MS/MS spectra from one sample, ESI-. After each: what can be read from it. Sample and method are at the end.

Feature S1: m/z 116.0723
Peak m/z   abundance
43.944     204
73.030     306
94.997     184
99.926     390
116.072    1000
Likely formula C5H11NO2 ([M-H]-, ion C5H10NO2-). Observed at 217 s. CE 30.

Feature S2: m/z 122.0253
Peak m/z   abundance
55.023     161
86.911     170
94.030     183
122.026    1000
Likely formula C6H5NO2 ([M-H]-, ion C6H4NO2-). Observed at 218 s. CE 30.

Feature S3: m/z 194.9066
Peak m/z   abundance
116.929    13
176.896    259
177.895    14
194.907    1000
Likely inorganic or metal-containing ion. Estimated probability 0.80. Observed at 218 s. CE 30.

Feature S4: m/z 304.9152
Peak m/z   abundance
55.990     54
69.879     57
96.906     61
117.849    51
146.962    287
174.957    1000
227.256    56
Likely inorganic or metal-containing ion. Estimated probability 0.65. Observed at 219 s. CE 30.

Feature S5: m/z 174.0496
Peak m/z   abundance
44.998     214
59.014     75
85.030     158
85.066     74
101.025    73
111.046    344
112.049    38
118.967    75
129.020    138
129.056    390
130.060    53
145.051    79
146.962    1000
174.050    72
Likely formula C7H10O5 ([M-H]-, ion C7H9O5-). What was isolated is the M+1 isotope of that ion. Estimated probability 0.88. Observed at 219 s. CE 30.

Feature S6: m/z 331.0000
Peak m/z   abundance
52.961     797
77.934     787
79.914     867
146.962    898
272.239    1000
Likely inorganic or metal-containing ion. Estimated probability 0.65. Observed at 219 s. CE 30.

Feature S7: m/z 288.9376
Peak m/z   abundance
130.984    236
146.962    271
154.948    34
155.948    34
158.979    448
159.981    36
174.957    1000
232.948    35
Likely inorganic or metal-containing ion. Estimated probability 0.80. Observed at 219 s. CE 30.

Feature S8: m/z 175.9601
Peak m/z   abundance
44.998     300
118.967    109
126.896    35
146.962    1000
Likely inorganic or metal-containing ion. Estimated probability 0.80. Observed at 220 s. CE 30.

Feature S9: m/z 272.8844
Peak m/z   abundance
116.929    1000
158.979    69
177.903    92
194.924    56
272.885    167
Likely inorganic or metal-containing ion. Estimated probability 0.80. Observed at 220 s. CE 30.

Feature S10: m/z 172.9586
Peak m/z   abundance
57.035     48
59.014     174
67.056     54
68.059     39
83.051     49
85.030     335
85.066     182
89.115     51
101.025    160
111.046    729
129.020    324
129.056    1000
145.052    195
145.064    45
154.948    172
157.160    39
Unassigned. The spectrum may be mixed. Observed at 220 s. CE 30.

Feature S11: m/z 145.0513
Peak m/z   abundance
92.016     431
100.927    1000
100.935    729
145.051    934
Ion formula probably C6H9O4-. Some main peaks are unassigned, so the spectrum may be mixed. The spectrum may be mixed. Observed at 220 s. CE 30.

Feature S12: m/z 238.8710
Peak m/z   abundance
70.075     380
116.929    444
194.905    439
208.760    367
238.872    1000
Likely inorganic or metal-containing ion. Estimated probability 0.65. The spectrum may be mixed. Observed at 220 s. CE 30.

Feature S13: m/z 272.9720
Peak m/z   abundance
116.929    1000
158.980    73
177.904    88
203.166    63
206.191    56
Likely inorganic or metal-containing ion. Estimated probability 0.80. The spectrum may be mixed. Observed at 221 s. CE 30.

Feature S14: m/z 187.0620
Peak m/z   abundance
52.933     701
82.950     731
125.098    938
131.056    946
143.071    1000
The ion is C8H11O5-. A better scan would help confirm this. Some main peaks are unassigned, so the spectrum may be mixed. Observed at 221 s. CE 30.

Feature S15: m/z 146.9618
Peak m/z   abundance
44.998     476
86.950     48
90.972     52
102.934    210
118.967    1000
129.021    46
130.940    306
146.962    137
Likely inorganic or metal-containing ion. A better scan would help confirm this. Estimated probability 0.76. Observed at 221 s. CE 30.

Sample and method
Mass spectrometer: Thermo Orbitrap Exploris 120
Strain: isolate A40
Treatment: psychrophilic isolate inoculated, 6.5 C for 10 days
Method: negative ion mode
Group: psychrophile
Material: sterilized milk culture
Sample: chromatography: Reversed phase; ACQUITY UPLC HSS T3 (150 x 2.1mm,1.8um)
Study: Community structure and metabolite profiles of psychrophiles and thermophiles in bovine raw milk from arid inland areas
